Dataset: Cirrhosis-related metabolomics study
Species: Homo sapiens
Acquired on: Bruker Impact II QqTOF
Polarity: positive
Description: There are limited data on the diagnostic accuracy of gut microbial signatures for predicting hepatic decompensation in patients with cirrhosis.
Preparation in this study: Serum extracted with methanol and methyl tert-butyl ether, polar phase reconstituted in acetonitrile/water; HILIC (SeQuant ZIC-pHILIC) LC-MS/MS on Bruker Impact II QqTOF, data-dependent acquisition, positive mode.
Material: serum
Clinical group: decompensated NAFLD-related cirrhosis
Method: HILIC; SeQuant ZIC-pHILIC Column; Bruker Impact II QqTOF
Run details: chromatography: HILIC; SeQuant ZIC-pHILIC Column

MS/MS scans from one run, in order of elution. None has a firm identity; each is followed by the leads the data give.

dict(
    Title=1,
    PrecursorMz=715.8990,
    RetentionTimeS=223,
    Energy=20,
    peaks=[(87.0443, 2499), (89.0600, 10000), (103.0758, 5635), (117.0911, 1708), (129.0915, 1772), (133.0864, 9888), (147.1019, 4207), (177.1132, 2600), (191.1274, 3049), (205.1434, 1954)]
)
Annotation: By mass alone: 89.0600 C4H9O2+, 87.0443 C4H7O2+. The spectrum may be mixed.

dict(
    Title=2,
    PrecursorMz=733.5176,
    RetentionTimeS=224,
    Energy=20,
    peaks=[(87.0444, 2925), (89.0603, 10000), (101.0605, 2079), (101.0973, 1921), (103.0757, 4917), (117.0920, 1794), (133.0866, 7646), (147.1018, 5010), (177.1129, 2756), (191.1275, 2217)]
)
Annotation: By mass alone: 117.0920 C6H13O2+, 101.0973 C6H13O+, 89.0603 C4H9O2+, 87.0444 C4H7O2+. The spectrum may be mixed.

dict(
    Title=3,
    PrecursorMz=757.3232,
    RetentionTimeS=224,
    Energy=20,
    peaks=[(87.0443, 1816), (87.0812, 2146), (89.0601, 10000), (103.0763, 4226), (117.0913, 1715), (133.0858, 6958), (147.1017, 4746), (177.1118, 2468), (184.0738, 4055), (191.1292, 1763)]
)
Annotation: By mass alone: 103.0763 C5H11O2+, 89.0601 C4H9O2+, 87.0443 C4H7O2+. Tentative formulas, best first: C43H49O12+ (100% of fragment height). The spectrum may be mixed.

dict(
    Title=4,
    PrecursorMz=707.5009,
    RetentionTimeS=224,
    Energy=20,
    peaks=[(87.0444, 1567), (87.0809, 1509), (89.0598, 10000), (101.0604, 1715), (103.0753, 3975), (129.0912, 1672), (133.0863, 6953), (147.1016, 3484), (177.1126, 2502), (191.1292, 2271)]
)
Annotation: By mass alone: 89.0598 C4H9O2+, 87.0444 C4H7O2+. The spectrum may be mixed.

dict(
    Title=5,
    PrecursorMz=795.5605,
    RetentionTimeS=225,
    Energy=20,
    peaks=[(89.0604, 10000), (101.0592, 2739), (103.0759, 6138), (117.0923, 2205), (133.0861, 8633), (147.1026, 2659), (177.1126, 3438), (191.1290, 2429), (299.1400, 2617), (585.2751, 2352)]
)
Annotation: By mass alone: 147.1026 C7H15O3+, 117.0923 C6H13O2+, 89.0604 C4H9O2+. The spectrum may be mixed.

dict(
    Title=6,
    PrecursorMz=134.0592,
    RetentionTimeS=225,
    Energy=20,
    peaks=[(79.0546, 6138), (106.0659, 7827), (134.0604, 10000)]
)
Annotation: The ion is C8H8NO+. (p = 1.00).
Annotated peaks: m/z 134.0604 C8H8NO+ precursor | m/z 106.0659 C7H8N+ (loss of CO) | m/z 79.0546 C6H7+ (loss of C2HNO)
Structure candidates, most likely first: 2-Amino-3-methylbenzoic acid, Cc1cccc(C(=O)O)c1N as [M+H-H2O]+: 27% | 2-Oxindole, O=C1Cc2ccccc2N1 as [M+H]+: 5% | Mandelonitrile, N#CC(O)c1ccccc1 as [M+H]+: 4% | 2-Amino-4-methylbenzoic acid, Cc1ccc(C(=O)O)c(N)c1 as [M+H-H2O]+: 3% | other: 61%

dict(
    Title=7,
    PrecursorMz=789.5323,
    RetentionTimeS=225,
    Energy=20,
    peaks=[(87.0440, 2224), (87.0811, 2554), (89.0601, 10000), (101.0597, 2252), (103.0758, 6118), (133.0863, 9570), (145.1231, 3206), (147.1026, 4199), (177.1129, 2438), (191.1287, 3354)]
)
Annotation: By mass alone: 147.1026 C7H15O3+, 89.0601 C4H9O2+, 87.0440 C4H7O2+. The spectrum may be mixed.

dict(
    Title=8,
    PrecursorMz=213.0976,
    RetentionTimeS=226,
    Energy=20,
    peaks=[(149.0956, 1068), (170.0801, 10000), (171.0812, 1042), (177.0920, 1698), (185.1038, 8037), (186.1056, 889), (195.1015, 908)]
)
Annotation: [M+H]+ of C8H12N4O3; best candidate, uncertain: CN(C=O)c1c(N)n(C)c(=O)n(C)c1=O. Class: Diazines. (p = 0.70) The spectrum may be mixed.
Annotated peaks: m/z 185.1038 C7H13N4O2+ (loss of CO) | m/z 170.0801 C6H10N4O2+•
Structure candidates for C8H12N4O3 [M+H]+, most likely first: CN(C=O)c1c(N)n(C)c(=O)n(C)c1=O: 70% | other: 30%

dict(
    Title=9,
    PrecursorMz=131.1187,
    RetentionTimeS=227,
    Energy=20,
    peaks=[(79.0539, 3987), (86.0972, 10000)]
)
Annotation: The ion is C6H15N2O+. Possibly formed in the source. (p = 0.98).
Annotated peaks: m/z 86.0972 C5H12N+ (loss of CH3NO)

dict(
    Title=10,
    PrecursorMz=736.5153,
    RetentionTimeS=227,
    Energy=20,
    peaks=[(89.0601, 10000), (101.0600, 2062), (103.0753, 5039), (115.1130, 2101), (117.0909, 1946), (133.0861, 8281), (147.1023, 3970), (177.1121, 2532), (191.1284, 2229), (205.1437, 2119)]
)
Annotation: By mass alone: 115.1130 C7H15O+, 89.0601 C4H9O2+. The spectrum may be mixed.

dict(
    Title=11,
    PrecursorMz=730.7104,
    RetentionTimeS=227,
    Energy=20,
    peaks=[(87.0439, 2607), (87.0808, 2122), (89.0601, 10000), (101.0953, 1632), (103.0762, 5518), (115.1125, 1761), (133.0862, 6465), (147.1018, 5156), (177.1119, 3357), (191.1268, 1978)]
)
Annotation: By mass alone: 103.0762 C5H11O2+, 89.0601 C4H9O2+, 87.0439 C4H7O2+. The spectrum may be mixed.

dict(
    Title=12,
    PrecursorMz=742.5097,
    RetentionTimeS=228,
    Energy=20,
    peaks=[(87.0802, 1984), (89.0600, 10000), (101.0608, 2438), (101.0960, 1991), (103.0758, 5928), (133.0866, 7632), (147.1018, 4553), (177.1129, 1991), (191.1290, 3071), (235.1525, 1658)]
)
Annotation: By mass alone: 101.0608 C5H9O2+, 89.0600 C4H9O2+. Tentative formulas, best first: C40H72NO11+ (92% of fragment height). The spectrum may be mixed.

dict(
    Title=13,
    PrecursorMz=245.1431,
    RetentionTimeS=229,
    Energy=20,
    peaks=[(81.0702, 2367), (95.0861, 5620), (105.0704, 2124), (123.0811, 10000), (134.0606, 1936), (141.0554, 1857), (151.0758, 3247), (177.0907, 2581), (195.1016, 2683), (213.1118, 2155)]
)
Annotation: By mass alone: 95.0861 C7H11+, 81.0702 C6H9+.

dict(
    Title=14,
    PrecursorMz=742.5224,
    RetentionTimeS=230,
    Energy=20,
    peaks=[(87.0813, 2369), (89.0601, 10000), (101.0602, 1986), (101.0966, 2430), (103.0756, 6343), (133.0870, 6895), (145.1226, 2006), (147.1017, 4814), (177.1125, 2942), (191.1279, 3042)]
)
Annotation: By mass alone: 133.0870 C6H13O3+, 89.0601 C4H9O2+, 87.0813 C5H11O+. The spectrum may be mixed.

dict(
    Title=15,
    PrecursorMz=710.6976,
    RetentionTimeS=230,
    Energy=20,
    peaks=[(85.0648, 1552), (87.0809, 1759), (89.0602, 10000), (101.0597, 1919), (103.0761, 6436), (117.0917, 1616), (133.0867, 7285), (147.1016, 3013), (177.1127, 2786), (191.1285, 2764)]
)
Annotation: By mass alone: 89.0602 C4H9O2+. The spectrum may be mixed.

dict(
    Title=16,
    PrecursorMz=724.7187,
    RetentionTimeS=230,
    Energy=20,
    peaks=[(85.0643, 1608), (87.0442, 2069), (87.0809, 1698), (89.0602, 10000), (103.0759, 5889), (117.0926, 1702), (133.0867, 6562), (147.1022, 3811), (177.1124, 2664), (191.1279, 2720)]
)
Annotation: By mass alone: 117.0926 C6H13O2+, 89.0602 C4H9O2+, 87.0442 C4H7O2+. The spectrum may be mixed.

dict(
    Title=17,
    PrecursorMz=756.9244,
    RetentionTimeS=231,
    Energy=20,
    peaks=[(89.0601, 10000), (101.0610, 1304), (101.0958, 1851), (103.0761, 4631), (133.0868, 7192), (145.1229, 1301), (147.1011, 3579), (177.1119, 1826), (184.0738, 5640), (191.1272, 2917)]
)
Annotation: By mass alone: 133.0868 C6H13O3+, 101.0610 C5H9O2+, 89.0601 C4H9O2+. The spectrum may be mixed.

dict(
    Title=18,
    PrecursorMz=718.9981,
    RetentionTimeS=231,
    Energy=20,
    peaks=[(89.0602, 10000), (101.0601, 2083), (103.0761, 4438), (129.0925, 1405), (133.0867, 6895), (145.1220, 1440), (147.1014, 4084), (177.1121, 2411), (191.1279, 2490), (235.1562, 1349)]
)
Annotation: By mass alone: 129.0925 C7H13O2+, 89.0602 C4H9O2+. The spectrum may be mixed.

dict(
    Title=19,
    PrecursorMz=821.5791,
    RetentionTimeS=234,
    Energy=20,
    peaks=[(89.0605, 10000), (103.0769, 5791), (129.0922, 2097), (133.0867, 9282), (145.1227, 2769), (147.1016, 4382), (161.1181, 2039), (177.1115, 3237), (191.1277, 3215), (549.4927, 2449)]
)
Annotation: By mass alone: 129.0922 C7H13O2+, 89.0605 C4H9O2+. The spectrum may be mixed.

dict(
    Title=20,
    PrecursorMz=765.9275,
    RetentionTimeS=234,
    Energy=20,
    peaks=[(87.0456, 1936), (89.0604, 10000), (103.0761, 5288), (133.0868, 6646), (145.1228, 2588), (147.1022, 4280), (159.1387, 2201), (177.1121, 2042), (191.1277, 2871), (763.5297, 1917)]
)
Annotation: By mass alone: 89.0604 C4H9O2+. The spectrum may be mixed.

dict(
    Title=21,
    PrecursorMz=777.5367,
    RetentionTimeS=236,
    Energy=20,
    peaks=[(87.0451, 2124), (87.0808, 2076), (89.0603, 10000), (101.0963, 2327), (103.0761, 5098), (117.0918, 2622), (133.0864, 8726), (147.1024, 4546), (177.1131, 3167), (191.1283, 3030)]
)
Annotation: By mass alone: 89.0603 C4H9O2+, 87.0451 C4H7O2+. The spectrum may be mixed.

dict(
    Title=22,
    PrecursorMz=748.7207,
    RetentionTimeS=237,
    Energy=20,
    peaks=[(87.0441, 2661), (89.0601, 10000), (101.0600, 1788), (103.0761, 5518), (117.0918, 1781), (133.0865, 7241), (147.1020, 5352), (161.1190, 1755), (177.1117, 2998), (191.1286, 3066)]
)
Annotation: By mass alone: 89.0601 C4H9O2+, 87.0441 C4H7O2+. The spectrum may be mixed.

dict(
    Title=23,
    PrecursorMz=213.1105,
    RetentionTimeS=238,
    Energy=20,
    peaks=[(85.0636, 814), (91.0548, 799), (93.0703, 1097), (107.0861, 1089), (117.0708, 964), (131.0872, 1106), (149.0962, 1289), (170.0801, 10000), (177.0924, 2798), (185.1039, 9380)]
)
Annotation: Best ion formula, uncertain: C11H17O4+. This ion alone may not settle the call. Some main peaks are unassigned, so the spectrum may be mixed.

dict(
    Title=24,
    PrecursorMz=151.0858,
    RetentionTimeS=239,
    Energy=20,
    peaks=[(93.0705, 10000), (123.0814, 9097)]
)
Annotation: Best ion formula, uncertain: C8H11N2O+. A better scan would help confirm this. (p = 0.90).
Annotated peaks: m/z 93.0705 C7H9+ (loss of CH2N2O)
Structure candidates for C8H10N2O [M+H]+, most likely first: 2-amino-1,3-dihydroisoindol-4-ol, NN1Cc2cccc(O)c2C1: 18% | 2-amino-1,3-dihydroisoindol-5-ol, NN1Cc2ccc(O)cc2C1: 3% | other: 79%

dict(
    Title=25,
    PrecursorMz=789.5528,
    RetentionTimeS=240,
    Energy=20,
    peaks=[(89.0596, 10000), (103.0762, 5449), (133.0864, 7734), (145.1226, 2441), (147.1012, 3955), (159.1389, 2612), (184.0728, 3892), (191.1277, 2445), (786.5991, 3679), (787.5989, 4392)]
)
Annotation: By mass alone: 159.1389 C9H19O2+, 103.0762 C5H11O2+, 89.0596 C4H9O2+. The spectrum may be mixed.

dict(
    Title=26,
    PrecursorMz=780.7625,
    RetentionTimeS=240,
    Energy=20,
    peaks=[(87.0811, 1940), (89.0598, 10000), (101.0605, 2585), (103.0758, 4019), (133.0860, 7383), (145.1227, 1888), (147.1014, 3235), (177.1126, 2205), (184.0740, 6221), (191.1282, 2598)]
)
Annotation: By mass alone: 101.0605 C5H9O2+, 89.0598 C4H9O2+. The spectrum may be mixed.

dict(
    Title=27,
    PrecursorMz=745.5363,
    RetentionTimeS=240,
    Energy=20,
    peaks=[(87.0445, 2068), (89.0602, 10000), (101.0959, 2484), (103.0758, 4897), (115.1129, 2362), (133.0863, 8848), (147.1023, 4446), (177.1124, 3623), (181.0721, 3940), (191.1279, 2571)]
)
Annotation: By mass alone: 115.1129 C7H15O+, 89.0602 C4H9O2+, 87.0445 C4H7O2+. Tentative formulas, best first: C41H78O9P+ (100% of fragment height). The spectrum may be mixed.

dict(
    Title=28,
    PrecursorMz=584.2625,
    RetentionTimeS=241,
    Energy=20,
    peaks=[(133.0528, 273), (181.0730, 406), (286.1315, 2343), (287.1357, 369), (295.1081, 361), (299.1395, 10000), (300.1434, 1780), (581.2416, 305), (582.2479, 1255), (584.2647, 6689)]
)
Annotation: No confident match or formula.

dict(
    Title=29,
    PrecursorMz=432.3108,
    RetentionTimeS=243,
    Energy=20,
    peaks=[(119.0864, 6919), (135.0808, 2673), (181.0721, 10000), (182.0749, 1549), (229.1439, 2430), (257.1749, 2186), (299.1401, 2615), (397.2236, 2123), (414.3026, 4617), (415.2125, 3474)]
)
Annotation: Best ion formula, uncertain: C26H42NO4+.

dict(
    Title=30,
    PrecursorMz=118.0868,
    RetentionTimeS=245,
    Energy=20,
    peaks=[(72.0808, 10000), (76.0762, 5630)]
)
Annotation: The ion is C5H12NO2+. Class: Carboxylic acids and derivatives. (p = 0.98).
Annotated peaks: m/z 76.0762 C3H10NO+ (loss of C2H2O) | m/z 72.0808 C4H10N+ (loss of CH2O2)

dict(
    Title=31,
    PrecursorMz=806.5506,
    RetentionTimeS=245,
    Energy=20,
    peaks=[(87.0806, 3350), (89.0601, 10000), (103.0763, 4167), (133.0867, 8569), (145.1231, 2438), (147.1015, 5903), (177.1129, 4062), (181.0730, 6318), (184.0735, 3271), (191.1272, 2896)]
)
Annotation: By mass alone: 103.0763 C5H11O2+, 89.0601 C4H9O2+. The spectrum may be mixed.

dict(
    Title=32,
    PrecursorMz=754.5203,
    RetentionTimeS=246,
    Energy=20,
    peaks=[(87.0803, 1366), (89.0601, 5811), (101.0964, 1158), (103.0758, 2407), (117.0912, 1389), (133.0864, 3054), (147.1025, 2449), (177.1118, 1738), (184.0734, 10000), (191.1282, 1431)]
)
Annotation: By mass alone: 147.1025 C7H15O3+, 89.0601 C4H9O2+. Tentative formulas, best first: C38H77NO11P+ (100% of fragment height). The spectrum may be mixed.

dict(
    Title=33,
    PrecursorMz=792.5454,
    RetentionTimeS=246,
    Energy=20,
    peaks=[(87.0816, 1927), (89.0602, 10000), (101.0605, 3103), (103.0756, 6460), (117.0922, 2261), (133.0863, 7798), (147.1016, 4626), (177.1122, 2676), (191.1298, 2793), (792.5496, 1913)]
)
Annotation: By mass alone: 117.0922 C6H13O2+, 89.0602 C4H9O2+, 87.0816 C5H11O+. The spectrum may be mixed.

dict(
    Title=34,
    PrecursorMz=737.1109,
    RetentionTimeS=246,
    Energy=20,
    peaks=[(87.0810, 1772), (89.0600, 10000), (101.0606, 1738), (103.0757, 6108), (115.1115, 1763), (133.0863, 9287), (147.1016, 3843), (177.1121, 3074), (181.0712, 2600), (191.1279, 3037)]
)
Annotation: By mass alone: 101.0606 C5H9O2+, 89.0600 C4H9O2+. The spectrum may be mixed.
